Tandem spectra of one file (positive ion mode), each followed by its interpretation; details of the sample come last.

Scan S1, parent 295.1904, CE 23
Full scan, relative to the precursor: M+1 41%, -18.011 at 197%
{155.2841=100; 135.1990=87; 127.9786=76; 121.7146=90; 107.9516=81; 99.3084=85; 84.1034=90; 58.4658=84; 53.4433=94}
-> Best ion formula, uncertain: C17H27O4+. Another ion of the same compound would help confirm this. Some main peaks are unassigned, so the spectrum may be mixed. Retention 28.9 min.

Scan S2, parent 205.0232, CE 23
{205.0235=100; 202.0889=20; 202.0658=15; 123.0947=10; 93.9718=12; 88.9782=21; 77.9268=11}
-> Reads as inorganic or metal-containing ion. This scan alone may not settle the call. Confidence 0.78. The spectrum may be mixed. Retention 29.0 min.

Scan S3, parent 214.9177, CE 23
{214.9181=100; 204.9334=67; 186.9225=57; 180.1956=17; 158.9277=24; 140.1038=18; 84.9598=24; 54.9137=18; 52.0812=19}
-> Reads as inorganic or metal-containing ion. Confidence 0.80. Retention 28.9 min.

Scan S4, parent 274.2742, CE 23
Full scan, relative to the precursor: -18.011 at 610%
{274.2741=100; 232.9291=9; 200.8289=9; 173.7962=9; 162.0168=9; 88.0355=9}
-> Best ion formula, uncertain: C16H36NO2+. Retention 29.0 min.

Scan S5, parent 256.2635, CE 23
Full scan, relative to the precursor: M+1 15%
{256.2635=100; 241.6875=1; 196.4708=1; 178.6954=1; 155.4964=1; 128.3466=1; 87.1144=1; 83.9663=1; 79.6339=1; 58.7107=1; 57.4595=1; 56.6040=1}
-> The ion is C16H34NO+. This scan alone may not settle the call. Retention 29.0 min.

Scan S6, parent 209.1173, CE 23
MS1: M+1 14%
{209.1173=100 (C12H17O3+ precursor); 135.0805=91 (C9H11O+ (C3H6O2 lost)); 89.8627=6}
-> The ion is C12H17O3+. This scan alone may not settle the call. Confidence 0.96. Retention 29.0 min.

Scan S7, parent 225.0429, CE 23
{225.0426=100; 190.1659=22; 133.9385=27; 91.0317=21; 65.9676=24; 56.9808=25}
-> Reads as inorganic or metal-containing ion. Confidence 0.65. The spectrum may be mixed. Retention 28.9 min.

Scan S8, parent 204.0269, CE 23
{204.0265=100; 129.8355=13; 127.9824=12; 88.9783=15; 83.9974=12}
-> Reads as inorganic or metal-containing ion. Confidence 0.65. The spectrum may be mixed. Retention 28.9 min.

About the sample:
Sample origin: Homo sapiens
Acquired on: Thermo Orbitrap Exploris 240
Preparation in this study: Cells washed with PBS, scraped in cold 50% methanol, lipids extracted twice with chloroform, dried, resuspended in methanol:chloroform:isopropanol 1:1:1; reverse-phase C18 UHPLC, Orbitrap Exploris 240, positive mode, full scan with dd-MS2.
Material: cultured fibroblast cells
Treatment: HCMV infection (TB40/E-GFP)
Strain: HFF-hTERT fibroblasts
Time: 48 hours post infection
Study: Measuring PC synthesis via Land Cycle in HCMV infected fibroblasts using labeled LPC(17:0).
